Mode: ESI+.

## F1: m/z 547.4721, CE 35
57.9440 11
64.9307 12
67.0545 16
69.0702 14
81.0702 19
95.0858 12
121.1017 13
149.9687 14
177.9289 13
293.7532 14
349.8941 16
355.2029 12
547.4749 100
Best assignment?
Tentative composition C35H63O4+. Retention 12.0 min.

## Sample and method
Sample origin: Vibrio cholerae
MS platform: Thermo Fusion Orbitrap
Study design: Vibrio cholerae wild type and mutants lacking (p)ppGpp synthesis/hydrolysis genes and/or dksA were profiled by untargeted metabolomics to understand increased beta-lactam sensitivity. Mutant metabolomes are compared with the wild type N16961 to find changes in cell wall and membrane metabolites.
Method: rp pos
Material: bacterial cells
Strain: N16961 background
Run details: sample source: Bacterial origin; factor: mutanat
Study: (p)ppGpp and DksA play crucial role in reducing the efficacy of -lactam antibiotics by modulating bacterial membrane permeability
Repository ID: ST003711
